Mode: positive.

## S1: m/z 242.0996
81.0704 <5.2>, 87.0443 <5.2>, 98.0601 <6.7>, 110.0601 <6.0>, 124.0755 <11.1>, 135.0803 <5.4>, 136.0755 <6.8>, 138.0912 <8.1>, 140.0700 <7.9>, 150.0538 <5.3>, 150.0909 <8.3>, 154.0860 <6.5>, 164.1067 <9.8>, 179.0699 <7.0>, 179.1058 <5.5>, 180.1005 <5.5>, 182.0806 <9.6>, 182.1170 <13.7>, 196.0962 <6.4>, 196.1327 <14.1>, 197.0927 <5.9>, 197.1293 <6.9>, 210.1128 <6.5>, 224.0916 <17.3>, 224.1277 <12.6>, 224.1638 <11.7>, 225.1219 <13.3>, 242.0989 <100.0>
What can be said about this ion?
Fragments with one fitting formula: 98.0601 C5H8NO+, 87.0443 C4H7O2+, 81.0704 C6H9+. Formula: undetermined. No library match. tR 111 s.

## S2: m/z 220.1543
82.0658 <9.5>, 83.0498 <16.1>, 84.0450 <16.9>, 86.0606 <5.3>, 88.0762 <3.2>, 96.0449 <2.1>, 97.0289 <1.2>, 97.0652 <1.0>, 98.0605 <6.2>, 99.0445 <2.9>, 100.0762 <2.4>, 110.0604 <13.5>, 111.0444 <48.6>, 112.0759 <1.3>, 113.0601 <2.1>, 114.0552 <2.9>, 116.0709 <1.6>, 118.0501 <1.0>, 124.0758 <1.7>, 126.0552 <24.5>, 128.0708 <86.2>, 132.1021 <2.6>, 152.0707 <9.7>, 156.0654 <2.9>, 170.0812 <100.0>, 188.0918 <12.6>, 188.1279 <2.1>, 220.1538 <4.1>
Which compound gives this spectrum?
Likely formula C10H21NO4 ([M+H]+, ion C10H22NO4+). Some main peaks are unassigned, so the spectrum may be mixed. tR 86 s.

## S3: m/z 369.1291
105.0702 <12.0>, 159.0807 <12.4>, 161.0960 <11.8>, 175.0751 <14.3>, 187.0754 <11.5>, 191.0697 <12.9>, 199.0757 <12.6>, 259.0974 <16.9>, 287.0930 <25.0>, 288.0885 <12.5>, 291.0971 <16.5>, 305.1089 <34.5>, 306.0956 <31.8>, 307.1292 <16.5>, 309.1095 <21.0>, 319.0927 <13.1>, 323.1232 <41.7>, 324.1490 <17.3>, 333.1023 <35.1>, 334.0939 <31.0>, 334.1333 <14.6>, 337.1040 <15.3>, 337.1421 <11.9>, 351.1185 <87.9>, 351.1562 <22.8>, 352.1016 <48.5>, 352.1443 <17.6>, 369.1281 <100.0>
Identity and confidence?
Precursor loses CH4O to 337.1040, H2O + NH3 to 334.0939, C2H4O2 to 309.1095. Fragments with one fitting formula: 105.0702 C8H9+. Formula: undetermined. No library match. tR 115 s.

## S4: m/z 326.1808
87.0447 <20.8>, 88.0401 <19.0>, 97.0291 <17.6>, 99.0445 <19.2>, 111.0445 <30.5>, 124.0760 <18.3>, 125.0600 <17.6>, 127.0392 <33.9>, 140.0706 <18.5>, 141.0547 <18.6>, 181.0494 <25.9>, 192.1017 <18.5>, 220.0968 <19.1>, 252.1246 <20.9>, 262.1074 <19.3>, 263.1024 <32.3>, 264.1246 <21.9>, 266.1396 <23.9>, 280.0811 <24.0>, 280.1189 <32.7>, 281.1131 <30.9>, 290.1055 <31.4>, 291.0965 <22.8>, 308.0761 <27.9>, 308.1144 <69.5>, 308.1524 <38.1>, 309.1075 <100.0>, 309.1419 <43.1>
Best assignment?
Ion formula probably C13H28NO8+. The call may need more than this one scan. tR 100 s.

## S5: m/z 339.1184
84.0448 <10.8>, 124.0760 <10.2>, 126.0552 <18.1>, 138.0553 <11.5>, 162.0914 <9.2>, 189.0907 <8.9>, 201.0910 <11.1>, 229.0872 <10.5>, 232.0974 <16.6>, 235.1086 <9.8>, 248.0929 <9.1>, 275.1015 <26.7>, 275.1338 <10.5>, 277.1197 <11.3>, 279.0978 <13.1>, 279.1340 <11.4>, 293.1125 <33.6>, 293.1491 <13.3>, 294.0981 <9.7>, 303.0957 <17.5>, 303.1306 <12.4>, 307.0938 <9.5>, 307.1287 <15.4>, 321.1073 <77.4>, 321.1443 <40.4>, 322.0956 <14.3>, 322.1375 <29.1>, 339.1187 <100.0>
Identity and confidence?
Ion formula C15H19N2O7+; adduct and structure open. tR 113 s.
Peak assignments: 84.0448 = C4H6NO+ | 124.0760 = C7H10NO+ | 126.0552 = C6H8NO2+ | 138.0553 = C7H8NO2+ | 162.0914 = C10H12NO+ | 189.0907 = C12H13O2+ | 201.0910 = C13H13O2+ | 229.0872 = C14H13O3+ | 232.0974 = C13H14NO3+ | 235.1086 = C12H15N2O3+ | 248.0929 = C13H14NO4+ | 275.1015 = C11H17NO7+• | 277.1197 = C14H17N2O4+ | 279.0978 = C13H15N2O5+ | 294.0981 = C14H16NO6+ | 307.0938 = C14H15N2O6+ | 339.1187 = precursor

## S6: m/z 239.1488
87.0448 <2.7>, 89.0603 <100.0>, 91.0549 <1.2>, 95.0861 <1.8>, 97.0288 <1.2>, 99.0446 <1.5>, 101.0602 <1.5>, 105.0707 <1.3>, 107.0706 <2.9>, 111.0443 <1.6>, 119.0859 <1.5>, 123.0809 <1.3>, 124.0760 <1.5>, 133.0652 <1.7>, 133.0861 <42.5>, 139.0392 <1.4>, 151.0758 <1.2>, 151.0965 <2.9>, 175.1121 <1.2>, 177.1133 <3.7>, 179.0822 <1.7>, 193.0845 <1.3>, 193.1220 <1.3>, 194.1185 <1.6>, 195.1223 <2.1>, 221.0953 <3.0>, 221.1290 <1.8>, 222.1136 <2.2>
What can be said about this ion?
[M+H]+ of C10H22O6, probably pentaethylene glycol, OCCOCCOCCOCCOCCO. Class: Organooxygen compounds. tR 107 s.
Peak assignments: 89.0603 = C4H9O2+ from *CCOCCO | 133.0861 = C6H13O3+ from *CCOCCOCCO
Chance of each structure for C10H22O6 [M+H]+: pentaethylene glycol, OCCOCCOCCOCCOCCO, p=82% | not listed, p=18%

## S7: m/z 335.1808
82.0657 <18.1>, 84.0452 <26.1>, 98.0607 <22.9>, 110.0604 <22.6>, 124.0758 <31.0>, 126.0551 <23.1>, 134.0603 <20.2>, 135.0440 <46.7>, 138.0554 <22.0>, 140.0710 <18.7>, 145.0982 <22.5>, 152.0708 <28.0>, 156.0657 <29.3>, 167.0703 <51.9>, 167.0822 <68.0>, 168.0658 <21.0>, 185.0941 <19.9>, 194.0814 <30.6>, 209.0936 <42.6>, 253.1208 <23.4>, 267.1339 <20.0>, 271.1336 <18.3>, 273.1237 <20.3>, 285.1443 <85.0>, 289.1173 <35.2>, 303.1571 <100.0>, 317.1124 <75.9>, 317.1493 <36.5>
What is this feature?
Ion formula probably C14H27N2O7+. This ion alone may not settle the call. tR 119 s.
Peak assignments: 82.0657 = C5H8N+ | 84.0452 = C4H6NO+ | 98.0607 = C5H8NO+ | 110.0604 = C6H8NO+ | 124.0758 = C7H10NO+ | 126.0551 = C6H8NO2+ | 134.0603 = C8H8NO+ | 135.0440 = C8H7O2+ | 138.0554 = C7H8NO2+ | 140.0710 = C7H10NO2+ | 145.0982 = C6H13N2O2+ | 152.0708 = C8H10NO2+ | 156.0657 = C7H10NO3+ | 167.0703 = C9H11O3+ | 167.0822 = C8H11N2O2+ | 168.0658 = C8H10NO3+ | 267.1339 = C13H19N2O4+ | 289.1173 = C12H19NO7+• | 303.1571 = C13H23N2O6+

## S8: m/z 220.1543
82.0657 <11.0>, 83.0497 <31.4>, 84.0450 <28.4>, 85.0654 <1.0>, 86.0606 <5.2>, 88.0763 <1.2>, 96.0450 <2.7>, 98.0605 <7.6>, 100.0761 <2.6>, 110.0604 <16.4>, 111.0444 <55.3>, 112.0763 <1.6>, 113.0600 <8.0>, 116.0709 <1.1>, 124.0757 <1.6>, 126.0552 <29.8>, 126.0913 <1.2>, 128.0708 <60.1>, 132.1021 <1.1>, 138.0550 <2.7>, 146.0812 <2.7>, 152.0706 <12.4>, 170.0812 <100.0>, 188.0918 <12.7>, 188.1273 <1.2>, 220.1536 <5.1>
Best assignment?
Likely formula C10H21NO4 ([M+H]+, ion C10H22NO4+). Some main peaks are unassigned, so the spectrum may be mixed. tR 107 s.

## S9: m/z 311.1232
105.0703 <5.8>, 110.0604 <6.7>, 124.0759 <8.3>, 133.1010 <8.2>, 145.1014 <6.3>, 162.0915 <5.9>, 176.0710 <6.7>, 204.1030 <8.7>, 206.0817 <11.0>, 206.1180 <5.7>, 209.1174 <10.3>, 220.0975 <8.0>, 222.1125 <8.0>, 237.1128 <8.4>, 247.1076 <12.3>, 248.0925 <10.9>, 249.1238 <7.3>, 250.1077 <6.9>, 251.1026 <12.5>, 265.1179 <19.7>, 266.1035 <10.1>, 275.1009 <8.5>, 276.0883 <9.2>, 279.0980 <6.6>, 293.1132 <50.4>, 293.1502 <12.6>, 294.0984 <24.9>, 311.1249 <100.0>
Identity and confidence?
Likely formula C14H18N2O6 ([M+H]+, ion C14H19N2O6+). tR 98 s.
Peak assignments: 105.0703 = C8H9+ | 110.0604 = C6H8NO+ | 124.0759 = C7H10NO+ | 133.1010 = C10H13+ | 145.1014 = C11H13+ | 162.0915 = C10H12NO+ | 176.0710 = C10H10NO2+ | 204.1030 = C12H14NO2+ | 206.0817 = C11H12NO3+ | 206.1180 = C12H16NO2+ | 209.1174 = C12H17O3+ | 220.0975 = C12H14NO3+ | 222.1125 = C12H16NO3+ | 237.1128 = C13H17O4+ | 247.1076 = C13H15N2O3+ | 248.0925 = C13H14NO4+ | 249.1238 = C13H17N2O3+ | 250.1077 = C13H16NO4+ | 251.1026 = C12H15N2O4+ | 266.1035 = C13H16NO5+ | 276.0883 = C14H14NO5+ | 279.0980 = C13H15N2O5+ | 293.1132 = C14H17N2O5+ | 294.0984 = C14H16NO6+ | 311.1249 = precursor

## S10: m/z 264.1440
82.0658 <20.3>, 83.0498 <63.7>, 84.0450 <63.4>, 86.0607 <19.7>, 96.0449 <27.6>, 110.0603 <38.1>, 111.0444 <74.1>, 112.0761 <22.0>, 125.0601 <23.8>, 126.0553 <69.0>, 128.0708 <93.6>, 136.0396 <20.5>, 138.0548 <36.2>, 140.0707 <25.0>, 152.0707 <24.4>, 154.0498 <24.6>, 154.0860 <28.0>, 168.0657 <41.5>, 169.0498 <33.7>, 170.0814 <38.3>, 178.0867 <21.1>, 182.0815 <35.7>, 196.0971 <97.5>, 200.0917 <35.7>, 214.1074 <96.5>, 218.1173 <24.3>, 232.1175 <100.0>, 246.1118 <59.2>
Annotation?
Likely formula C11H21NO6 ([M+H]+, ion C11H22NO6+). Class: Organooxygen compounds. tR 106 s.
Peak assignments: 82.0658 = C5H8N+ | 83.0498 = C5H7O+ | 84.0450 = C4H6NO+ | 86.0607 = C4H8NO+ | 96.0449 = C5H6NO+ | 110.0603 = C6H8NO+ | 111.0444 = C6H7O2+ | 112.0761 = C6H10NO+ | 125.0601 = C7H9O2+ | 126.0553 = C6H8NO2+ | 128.0708 = C6H10NO2+ | 136.0396 = C7H6NO2+ | 138.0548 = C7H8NO2+ | 140.0707 = C7H10NO2+ | 152.0707 = C8H10NO2+ | 154.0860 = C8H12NO2+ | 168.0657 = C8H10NO3+ | 169.0498 = C8H9O4+ | 170.0814 = C8H12NO3+ | 178.0867 = C10H12NO2+ | 182.0815 = C9H12NO3+ | 196.0971 = C10H14NO3+ | 200.0917 = C9H14NO4+ | 214.1074 = C10H16NO4+

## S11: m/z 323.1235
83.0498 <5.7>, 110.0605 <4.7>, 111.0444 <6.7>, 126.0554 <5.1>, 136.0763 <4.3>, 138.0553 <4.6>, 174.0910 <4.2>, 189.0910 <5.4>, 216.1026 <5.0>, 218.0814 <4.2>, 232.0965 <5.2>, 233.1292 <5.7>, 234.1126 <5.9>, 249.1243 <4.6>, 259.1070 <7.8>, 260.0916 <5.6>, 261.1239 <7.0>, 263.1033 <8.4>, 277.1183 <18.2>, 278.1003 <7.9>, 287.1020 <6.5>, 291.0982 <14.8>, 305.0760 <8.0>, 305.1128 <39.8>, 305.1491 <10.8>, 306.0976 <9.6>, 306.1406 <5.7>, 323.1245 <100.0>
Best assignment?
Ion formula C15H19N2O6+; adduct and structure open. tR 108 s.
Peak assignments: 83.0498 = C5H7O+ | 110.0605 = C6H8NO+ | 111.0444 = C6H7O2+ | 126.0554 = C6H8NO2+ | 136.0763 = C8H10NO+ | 138.0553 = C7H8NO2+ | 174.0910 = C11H12NO+ | 189.0910 = C12H13O2+ | 216.1026 = C13H14NO2+ | 218.0814 = C12H12NO3+ | 233.1292 = C13H17N2O2+ | 234.1126 = C13H16NO3+ | 249.1243 = C13H17N2O3+ | 260.0916 = C14H14NO4+ | 261.1239 = C14H17N2O3+ | 263.1033 = C13H15N2O4+ | 277.1183 = C14H17N2O4+ | 291.0982 = C14H15N2O5+ | 306.0976 = C15H16NO6+ | 323.1245 = precursor

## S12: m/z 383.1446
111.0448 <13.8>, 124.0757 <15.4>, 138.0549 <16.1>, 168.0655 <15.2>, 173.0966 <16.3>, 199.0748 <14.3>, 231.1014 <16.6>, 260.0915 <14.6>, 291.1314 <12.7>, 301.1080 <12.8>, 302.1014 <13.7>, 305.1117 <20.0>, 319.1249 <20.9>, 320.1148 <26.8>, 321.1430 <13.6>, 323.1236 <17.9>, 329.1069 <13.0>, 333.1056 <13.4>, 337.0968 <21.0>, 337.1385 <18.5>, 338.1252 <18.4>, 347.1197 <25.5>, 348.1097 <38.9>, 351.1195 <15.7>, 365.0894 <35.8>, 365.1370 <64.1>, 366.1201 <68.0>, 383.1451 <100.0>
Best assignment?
Ion formula probably C17H23N2O8+. tR 115 s.
Peak assignments: 111.0448 = C6H7O2+ | 124.0757 = C7H10NO+ | 138.0549 = C7H8NO2+ | 168.0655 = C8H10NO3+ | 173.0966 = C12H13O+ | 231.1014 = C14H15O3+ | 302.1014 = C13H18O8+• | 305.1117 = C12H19NO8+• | 320.1148 = C16H18NO6+ | 338.1252 = C16H20NO7+ | 348.1097 = C17H18NO7+ | 351.1195 = C16H19N2O7+ | 366.1201 = C17H20NO8+ | 383.1451 = precursor

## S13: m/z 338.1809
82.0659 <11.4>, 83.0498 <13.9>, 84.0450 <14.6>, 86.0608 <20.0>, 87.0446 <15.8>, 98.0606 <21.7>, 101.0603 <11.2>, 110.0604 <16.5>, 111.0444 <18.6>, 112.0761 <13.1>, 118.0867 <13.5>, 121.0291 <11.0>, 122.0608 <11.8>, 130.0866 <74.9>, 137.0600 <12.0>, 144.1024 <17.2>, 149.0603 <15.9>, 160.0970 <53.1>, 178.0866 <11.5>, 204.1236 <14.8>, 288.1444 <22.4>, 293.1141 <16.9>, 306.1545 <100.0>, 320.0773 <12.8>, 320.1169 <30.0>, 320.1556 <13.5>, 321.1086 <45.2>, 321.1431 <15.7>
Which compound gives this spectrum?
Likely formula C14H27NO8 ([M+H]+, ion C14H28NO8+). tR 97 s.
Peak assignments: 82.0659 = C5H8N+ | 83.0498 = C5H7O+ | 84.0450 = C4H6NO+ | 86.0608 = C4H8NO+ | 87.0446 = C4H7O2+ | 98.0606 = C5H8NO+ | 101.0603 = C5H9O2+ | 110.0604 = C6H8NO+ | 111.0444 = C6H7O2+ | 112.0761 = C6H10NO+ | 118.0867 = C5H12NO2+ | 121.0291 = C7H5O2+ | 122.0608 = C7H8NO+ | 130.0866 = C6H12NO2+ | 137.0600 = C8H9O2+ | 144.1024 = C7H14NO2+ | 149.0603 = C9H9O2+ | 160.0970 = C7H14NO3+ | 178.0866 = C10H12NO2+ | 204.1236 = C9H18NO4+ | 288.1444 = C13H22NO6+

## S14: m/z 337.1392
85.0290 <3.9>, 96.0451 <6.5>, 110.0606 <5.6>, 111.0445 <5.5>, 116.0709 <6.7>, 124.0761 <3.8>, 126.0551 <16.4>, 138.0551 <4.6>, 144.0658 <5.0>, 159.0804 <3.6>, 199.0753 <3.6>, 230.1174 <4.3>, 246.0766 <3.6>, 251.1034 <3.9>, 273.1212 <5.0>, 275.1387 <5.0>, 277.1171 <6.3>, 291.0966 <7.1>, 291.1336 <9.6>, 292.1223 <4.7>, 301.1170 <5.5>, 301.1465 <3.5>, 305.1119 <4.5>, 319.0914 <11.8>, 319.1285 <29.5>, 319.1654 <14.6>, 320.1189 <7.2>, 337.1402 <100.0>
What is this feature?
Ion formula probably C16H21N2O6+. tR 116 s.

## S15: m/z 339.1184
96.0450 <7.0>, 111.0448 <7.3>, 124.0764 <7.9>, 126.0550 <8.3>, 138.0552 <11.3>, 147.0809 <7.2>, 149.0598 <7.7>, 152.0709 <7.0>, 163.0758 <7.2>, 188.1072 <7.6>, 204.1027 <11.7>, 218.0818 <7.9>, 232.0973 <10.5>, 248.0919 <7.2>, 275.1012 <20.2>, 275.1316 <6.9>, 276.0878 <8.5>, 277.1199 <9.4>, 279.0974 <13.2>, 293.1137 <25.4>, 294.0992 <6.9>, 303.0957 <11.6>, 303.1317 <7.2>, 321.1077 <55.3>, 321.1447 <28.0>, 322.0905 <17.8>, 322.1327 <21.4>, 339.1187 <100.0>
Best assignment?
Ion formula C15H19N2O7+; adduct and structure open. tR 92 s.
Peak assignments: 96.0450 = C5H6NO+ | 111.0448 = C6H7O2+ | 124.0764 = C7H10NO+ | 126.0550 = C6H8NO2+ | 138.0552 = C7H8NO2+ | 147.0809 = C10H11O+ | 149.0598 = C9H9O2+ | 152.0709 = C8H10NO2+ | 163.0758 = C10H11O2+ | 188.1072 = C12H14NO+ | 204.1027 = C12H14NO2+ | 218.0818 = C12H12NO3+ | 232.0973 = C13H14NO3+ | 248.0919 = C13H14NO4+ | 275.1012 = C11H17NO7+• | 276.0878 = C14H14NO5+ | 277.1199 = C14H17N2O4+ | 293.1137 = C14H17N2O5+ | 339.1187 = precursor

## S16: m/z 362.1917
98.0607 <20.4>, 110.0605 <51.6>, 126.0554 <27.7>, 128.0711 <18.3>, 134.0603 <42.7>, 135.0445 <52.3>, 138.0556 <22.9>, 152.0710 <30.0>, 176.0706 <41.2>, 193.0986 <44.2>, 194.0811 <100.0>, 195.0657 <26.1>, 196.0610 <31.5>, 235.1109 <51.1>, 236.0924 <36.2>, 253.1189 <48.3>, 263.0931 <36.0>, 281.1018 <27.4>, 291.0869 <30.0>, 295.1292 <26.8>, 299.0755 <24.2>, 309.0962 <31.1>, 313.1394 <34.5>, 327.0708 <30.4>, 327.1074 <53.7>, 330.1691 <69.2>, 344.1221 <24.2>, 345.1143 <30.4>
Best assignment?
Fragments with one fitting formula: 152.0710 C8H10NO2+, 138.0556 C7H8NO2+, 128.0711 C6H10NO2+, 126.0554 C6H8NO2+, 110.0605 C6H8NO+, 98.0607 C5H8NO+. Formula: undetermined. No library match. tR 88 s.

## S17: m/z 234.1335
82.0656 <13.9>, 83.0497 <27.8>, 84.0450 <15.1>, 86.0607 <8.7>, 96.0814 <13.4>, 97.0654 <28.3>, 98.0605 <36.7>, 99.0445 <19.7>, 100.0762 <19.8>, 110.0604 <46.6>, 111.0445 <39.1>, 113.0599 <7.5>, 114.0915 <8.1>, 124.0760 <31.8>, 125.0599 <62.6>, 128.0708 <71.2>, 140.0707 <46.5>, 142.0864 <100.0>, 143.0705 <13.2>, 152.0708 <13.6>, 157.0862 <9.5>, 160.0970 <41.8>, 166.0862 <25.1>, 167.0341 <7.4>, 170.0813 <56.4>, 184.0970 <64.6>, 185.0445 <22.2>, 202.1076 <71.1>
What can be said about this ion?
[M+H]+ of C10H19NO5; a weak lead is N-(4-hydroxy-2,5-dimethoxy-6-methyloxan-3-yl)acetamide, COC1OC(C)C(OC)C(O)C1NC(C)=O or something close to it. tR 111 s.
Peak assignments: 82.0656 = C5H8N+ | 83.0497 = C5H7O+ | 84.0450 = C4H6NO+ | 86.0607 = C4H8NO+ | 96.0814 = C6H10N+ | 97.0654 = C6H9O+ | 98.0605 = C5H8NO+ | 99.0445 = C5H7O2+ | 100.0762 = C5H10NO+ | 110.0604 = C6H8NO+ | 111.0445 = C6H7O2+ | 113.0599 = C6H9O2+ | 114.0915 = C6H12NO+ | 124.0760 = C7H10NO+ | 125.0599 = C7H9O2+ | 128.0708 = C6H10NO2+ | 140.0707 = C7H10NO2+ | 142.0864 = C7H12NO2+ | 143.0705 = C7H11O3+ | 152.0708 = C8H10NO2+ | 157.0862 = C8H13O3+ | 160.0970 = C7H14NO3+ | 166.0862 = C9H12NO2+ | 170.0813 = C8H12NO3+ | 184.0970 = C9H14NO3+ | 202.1076 = C9H16NO4+

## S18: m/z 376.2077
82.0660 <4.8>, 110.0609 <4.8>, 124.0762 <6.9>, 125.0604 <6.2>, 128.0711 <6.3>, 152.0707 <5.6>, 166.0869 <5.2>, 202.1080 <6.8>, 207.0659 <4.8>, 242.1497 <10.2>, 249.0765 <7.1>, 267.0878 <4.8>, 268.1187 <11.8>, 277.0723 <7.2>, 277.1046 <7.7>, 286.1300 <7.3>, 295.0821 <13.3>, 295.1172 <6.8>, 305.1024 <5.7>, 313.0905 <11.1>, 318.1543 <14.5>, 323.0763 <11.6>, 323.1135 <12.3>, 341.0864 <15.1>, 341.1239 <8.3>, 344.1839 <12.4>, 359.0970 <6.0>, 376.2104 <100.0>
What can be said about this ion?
Precursor loses CH4O to 344.1839. Fragments with one fitting formula: 166.0869 C9H12NO2+, 152.0707 C8H10NO2+, 128.0711 C6H10NO2+, 125.0604 C7H9O2+, 124.0762 C7H10NO+, 110.0609 C6H8NO+. Formula: undetermined. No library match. tR 119 s.

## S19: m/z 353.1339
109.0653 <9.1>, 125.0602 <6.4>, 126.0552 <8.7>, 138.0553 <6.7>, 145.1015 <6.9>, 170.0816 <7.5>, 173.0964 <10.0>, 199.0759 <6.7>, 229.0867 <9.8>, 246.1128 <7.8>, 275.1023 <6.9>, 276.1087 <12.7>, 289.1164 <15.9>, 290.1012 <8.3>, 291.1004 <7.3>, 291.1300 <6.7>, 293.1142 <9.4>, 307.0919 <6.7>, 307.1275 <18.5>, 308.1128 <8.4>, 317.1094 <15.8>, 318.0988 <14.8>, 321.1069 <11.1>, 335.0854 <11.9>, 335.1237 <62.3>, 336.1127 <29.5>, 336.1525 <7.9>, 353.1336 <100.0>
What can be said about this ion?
Ion formula C16H21N2O7+; adduct and structure open. This scan alone may not settle the call. tR 102 s.
Peak assignments: 109.0653 = C7H9O+ | 125.0602 = C7H9O2+ | 126.0552 = C6H8NO2+ | 138.0553 = C7H8NO2+ | 145.1015 = C11H13+ | 170.0816 = C8H12NO3+ | 173.0964 = C12H13O+ | 199.0759 = C13H11O2+ | 229.0867 = C14H13O3+ | 246.1128 = C14H16NO3+ | 276.1087 = C11H18NO7+ | 289.1164 = C12H19NO7+• | 293.1142 = C14H17N2O5+ | 318.0988 = C16H16NO6+ | 335.1237 = C16H19N2O6+ | 353.1336 = precursor

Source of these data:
Source given for the study: environmental samples
Acquired on: Q Exactive
Preparation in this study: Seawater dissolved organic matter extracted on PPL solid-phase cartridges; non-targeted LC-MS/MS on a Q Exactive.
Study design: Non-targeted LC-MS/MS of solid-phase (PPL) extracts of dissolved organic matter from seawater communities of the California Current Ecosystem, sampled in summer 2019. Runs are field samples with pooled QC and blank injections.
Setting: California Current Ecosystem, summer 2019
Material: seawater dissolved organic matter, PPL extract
Extract: PPL solid-phase extraction
Dataset: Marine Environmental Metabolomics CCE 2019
